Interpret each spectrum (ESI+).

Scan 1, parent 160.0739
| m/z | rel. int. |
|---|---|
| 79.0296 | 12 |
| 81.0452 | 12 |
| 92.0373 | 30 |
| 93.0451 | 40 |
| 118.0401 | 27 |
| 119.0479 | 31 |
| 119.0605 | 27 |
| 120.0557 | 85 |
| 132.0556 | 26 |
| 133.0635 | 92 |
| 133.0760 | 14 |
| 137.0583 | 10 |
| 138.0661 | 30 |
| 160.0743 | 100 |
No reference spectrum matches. No confident formula. Neutral losses: HCN to 133.0635. Fragments with one fitting formula: 132.0556 C7H6N3+, 120.0557 C6H6N3+, 119.0605 C7H7N2+, 118.0401 C6H4N3+, 93.0451 C5H5N2+, 81.0452 C4H5N2+. RT 1387 s.

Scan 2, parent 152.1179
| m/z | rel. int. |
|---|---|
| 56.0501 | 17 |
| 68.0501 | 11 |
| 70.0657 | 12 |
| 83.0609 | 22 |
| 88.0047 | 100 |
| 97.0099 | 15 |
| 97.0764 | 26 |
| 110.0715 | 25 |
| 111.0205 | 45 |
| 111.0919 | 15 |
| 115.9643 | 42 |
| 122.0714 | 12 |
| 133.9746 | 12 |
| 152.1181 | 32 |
Tentative composition C8H14N3+. Some main peaks are unassigned, so the spectrum may be mixed. RT 1387 s.

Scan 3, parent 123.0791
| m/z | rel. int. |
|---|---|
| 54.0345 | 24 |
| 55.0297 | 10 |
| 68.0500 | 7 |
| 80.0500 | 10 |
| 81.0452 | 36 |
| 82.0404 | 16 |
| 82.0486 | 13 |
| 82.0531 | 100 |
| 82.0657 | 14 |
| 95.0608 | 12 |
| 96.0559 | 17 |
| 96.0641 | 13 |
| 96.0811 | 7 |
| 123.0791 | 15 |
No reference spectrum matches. No confident formula. Fragments with one fitting formula: 96.0559 C4H6N3+, 95.0608 C5H7N2+, 82.0657 C5H8N+, 82.0404 C3H4N3+, 81.0452 C4H5N2+, 80.0500 C5H6N+, 68.0500 C4H6N+, 55.0297 C2H3N2+, 54.0345 C3H4N+. RT 1388 s.

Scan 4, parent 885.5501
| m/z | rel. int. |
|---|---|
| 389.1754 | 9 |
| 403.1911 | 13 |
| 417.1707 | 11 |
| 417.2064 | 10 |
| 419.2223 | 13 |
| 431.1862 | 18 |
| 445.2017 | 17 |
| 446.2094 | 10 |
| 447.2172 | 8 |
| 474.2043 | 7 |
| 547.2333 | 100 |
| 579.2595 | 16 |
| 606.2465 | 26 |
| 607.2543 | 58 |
Tentative composition C55H73N4O6+. RT 1390 s.

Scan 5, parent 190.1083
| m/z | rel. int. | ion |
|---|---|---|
| 56.9654 | 50 |  |
| 67.0297 | 50 | C3H3N2+ loss of C6H9N3 |
| 80.0500 | 42 | C5H6N+ loss of C4H6N4 |
| 81.0452 | 27 | C4H5N2+ loss of C5H7N3 |
| 108.0559 | 32 | C5H6N3+ loss of C4H6N2 |
| 110.0715 | 41 | C5H8N3+ loss of C4H4N2 |
| 121.9661 | 34 |  |
| 122.0714 | 36 | C6H8N3+ loss of C3H4N2 |
| 148.0868 | 23 | C8H10N3+ loss of CH2N2 |
| 149.0821 | 94 | C7H9N4+ loss of C2H3N |
| 150.0900 | 24 | C7H10N4+• |
| 163.0977 | 23 | C8H11N4+ loss of HCN |
| 173.0823 | 23 | C9H9N4+ loss of NH3 |
| 190.1087 | 100 | precursor |
Tentative composition C9H12N5+. RT 1391 s.

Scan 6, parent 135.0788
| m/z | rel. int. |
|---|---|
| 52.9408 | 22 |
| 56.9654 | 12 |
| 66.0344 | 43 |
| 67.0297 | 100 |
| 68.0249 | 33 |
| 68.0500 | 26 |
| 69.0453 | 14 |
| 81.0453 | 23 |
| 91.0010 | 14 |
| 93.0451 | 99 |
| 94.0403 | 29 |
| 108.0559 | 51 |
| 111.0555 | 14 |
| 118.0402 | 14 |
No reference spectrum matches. No confident formula. Fragments with one fitting formula: 108.0559 C5H6N3+, 94.0403 C4H4N3+, 93.0451 C5H5N2+, 81.0453 C4H5N2+, 69.0453 C3H5N2+, 68.0500 C4H6N+, 68.0249 C2H2N3+, 67.0297 C3H3N2+, 66.0344 C4H4N+. RT 1392 s.

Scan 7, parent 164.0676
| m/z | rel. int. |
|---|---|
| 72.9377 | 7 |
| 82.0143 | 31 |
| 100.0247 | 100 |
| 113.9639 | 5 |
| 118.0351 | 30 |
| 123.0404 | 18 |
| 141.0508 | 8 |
Probably not a sample metabolite as such: magnesium adduct ion, MgC6H10N3O+. RT 1394 s.

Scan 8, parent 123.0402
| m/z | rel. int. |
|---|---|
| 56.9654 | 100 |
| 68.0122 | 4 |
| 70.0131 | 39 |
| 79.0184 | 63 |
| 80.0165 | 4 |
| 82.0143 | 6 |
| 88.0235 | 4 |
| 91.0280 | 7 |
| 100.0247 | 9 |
Probably not a sample metabolite as such: magnesium adduct ion, MgC4H7N2O+. This scan alone may not settle the call. RT 1394 s.

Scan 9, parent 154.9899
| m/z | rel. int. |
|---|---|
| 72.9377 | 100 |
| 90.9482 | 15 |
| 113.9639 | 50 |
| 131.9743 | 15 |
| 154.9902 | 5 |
Likely inorganic or metal-containing ion. RT 1396 s.

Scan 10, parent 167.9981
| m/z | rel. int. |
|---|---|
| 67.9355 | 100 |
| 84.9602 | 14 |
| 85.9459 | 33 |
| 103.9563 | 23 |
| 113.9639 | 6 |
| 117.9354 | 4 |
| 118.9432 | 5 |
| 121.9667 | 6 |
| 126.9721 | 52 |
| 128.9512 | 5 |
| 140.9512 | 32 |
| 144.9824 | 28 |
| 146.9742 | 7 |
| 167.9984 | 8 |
Likely inorganic or metal-containing ion. RT 1396 s.

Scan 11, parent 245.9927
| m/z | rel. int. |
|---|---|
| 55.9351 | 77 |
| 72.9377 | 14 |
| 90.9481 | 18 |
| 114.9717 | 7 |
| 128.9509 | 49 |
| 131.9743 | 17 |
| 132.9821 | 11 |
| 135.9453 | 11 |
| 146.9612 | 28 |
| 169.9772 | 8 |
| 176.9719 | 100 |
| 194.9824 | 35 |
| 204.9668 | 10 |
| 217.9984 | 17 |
Likely inorganic or metal-containing ion. RT 1399 s.

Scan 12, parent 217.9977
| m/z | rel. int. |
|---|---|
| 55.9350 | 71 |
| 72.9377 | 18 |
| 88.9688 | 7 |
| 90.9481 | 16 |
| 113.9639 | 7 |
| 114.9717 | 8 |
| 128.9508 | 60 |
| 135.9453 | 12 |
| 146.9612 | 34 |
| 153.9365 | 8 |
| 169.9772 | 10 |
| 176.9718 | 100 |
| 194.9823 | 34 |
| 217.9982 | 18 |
Likely inorganic or metal-containing ion. RT 1399 s.

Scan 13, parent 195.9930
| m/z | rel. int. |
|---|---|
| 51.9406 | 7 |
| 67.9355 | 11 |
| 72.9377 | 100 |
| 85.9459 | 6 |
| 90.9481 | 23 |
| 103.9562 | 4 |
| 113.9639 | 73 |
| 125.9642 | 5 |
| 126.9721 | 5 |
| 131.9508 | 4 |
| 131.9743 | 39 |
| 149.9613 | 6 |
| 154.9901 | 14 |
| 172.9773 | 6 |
Likely inorganic or metal-containing ion. RT 1400 s.

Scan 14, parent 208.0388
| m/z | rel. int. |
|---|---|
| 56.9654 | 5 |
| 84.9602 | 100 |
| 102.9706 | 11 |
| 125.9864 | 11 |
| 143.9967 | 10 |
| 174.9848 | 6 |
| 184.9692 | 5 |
Likely inorganic or metal-containing ion. RT 1403 s.

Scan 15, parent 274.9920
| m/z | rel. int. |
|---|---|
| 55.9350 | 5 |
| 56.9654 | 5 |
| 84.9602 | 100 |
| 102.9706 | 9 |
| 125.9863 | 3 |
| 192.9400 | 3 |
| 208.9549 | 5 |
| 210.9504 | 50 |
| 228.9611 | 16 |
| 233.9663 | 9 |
Likely inorganic or metal-containing ion. RT 1403 s.

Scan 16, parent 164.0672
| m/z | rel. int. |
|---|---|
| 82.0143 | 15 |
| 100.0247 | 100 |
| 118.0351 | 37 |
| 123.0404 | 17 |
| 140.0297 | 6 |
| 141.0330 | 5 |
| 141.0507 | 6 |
Probably not a sample metabolite as such: magnesium adduct ion, MgC6H10N3O+. RT 1404 s.

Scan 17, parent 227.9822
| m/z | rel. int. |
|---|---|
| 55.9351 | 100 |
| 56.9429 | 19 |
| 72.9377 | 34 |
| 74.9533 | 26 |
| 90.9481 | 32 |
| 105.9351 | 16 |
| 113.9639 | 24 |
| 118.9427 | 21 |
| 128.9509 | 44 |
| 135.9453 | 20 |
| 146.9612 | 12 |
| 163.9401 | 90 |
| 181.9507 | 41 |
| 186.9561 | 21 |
Likely inorganic or metal-containing ion. RT 1405 s.

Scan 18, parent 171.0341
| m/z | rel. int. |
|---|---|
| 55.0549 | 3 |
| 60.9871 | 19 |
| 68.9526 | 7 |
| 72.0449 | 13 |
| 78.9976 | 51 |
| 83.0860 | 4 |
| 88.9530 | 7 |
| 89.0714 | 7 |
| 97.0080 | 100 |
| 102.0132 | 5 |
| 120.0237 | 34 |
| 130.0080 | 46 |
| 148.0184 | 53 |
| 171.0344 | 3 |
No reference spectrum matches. No confident formula. RT 1406 s.

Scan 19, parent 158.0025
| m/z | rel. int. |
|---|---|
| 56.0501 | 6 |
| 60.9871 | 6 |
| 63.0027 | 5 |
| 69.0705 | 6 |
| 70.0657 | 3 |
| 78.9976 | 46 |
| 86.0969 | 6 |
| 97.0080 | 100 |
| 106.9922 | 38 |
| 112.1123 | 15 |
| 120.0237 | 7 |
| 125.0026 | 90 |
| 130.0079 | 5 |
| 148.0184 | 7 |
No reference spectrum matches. No confident formula. RT 1407 s.

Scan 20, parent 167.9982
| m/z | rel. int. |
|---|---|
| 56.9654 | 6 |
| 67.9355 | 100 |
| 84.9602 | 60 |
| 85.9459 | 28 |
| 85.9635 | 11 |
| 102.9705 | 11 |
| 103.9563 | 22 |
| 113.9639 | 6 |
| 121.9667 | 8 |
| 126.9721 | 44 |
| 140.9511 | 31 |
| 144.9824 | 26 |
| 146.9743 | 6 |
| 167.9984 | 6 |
Likely inorganic or metal-containing ion. RT 1407 s.

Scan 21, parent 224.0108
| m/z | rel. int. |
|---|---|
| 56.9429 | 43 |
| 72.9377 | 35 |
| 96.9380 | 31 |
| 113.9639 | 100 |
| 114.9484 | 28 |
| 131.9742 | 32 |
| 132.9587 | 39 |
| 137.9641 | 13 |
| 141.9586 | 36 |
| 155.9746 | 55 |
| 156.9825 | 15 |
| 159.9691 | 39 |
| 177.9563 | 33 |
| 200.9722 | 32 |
Likely inorganic or metal-containing ion. RT 1408 s.

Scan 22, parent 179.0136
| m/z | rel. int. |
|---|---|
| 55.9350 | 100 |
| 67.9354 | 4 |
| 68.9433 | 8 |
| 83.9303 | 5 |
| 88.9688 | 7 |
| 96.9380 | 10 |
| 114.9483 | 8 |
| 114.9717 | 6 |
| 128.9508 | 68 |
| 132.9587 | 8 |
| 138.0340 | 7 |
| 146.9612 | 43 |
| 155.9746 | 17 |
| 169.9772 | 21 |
Likely inorganic or metal-containing ion. RT 1408 s.

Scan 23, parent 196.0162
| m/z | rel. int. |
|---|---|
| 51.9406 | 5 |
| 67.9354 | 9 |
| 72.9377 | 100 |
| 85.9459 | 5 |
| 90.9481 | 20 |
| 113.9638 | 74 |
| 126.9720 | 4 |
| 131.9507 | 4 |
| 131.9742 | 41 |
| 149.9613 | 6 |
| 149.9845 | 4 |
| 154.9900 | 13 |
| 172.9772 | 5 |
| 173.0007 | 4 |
Likely inorganic or metal-containing ion. RT 1409 s.

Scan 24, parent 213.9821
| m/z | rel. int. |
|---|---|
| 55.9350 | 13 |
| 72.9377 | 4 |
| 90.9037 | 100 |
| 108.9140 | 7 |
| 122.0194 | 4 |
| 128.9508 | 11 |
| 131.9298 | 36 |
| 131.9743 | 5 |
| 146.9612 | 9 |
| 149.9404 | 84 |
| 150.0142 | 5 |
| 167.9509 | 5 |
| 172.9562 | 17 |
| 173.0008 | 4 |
Likely inorganic or metal-containing ion. RT 1410 s.

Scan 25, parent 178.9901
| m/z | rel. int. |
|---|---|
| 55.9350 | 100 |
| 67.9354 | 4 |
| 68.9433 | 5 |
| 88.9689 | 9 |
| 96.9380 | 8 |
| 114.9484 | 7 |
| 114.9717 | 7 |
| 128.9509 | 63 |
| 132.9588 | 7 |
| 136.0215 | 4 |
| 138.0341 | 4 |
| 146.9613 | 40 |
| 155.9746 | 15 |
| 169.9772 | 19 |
Likely inorganic or metal-containing ion. RT 1412 s.

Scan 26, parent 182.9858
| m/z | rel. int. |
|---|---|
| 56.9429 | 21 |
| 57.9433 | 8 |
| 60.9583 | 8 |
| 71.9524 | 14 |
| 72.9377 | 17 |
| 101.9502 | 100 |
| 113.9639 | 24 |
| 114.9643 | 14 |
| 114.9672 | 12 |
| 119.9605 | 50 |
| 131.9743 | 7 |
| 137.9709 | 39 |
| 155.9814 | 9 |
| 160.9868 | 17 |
Likely inorganic or metal-containing ion. RT 1412 s.

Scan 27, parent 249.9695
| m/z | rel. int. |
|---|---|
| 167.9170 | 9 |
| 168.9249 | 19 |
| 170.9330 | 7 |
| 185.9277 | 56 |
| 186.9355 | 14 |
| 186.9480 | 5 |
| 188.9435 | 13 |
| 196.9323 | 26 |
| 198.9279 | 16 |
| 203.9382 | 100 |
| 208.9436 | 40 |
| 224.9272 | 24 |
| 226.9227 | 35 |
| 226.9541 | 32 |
Likely inorganic or metal-containing ion. RT 1413 s.

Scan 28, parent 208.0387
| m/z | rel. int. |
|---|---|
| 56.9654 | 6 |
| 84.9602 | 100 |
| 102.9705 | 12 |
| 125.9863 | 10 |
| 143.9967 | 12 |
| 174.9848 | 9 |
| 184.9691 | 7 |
Likely inorganic or metal-containing ion. RT 1414 s.

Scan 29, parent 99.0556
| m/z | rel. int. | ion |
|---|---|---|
| 54.0345 | 2 | C3H4N+ loss of CH3NO |
| 55.0423 | 2 |  |
| 56.0501 | 49 | C3H6N+ loss of HNCO |
| 57.0454 | 32 | C2H5N2+ loss of C2H2O |
| 58.0294 | 7 | C2H4NO+ loss of C2H3N |
| 58.0658 | 2 |  |
| 59.0371 | 3 |  |
| 67.0297 | 2 | C3H3N2+ loss of CH4O |
| 71.0610 | 3 | C3H7N2+ loss of CO |
| 72.0450 | 28 | C3H6NO+ loss of HCN |
| 81.0453 | 2 |  |
| 82.0656 | 3 |  |
| 99.0557 | 100 | precursor |
Tentative composition C4H7N2O+. RT 1414 s.

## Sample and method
Organism or sample type: Arabidopsis thaliana
Mass spectrometer: Q Exactive
Sample: extract: methanol-water (1:1); material: leaves; time: 1 h after wounding; treatment: wounding; method: C18 reverse phase, positive ESI, Q Exactive; setting: far-red enriched light; genotype: sulfotransferase 2a mutant
Project: Athaliana WT mutant 0-6h positive mode
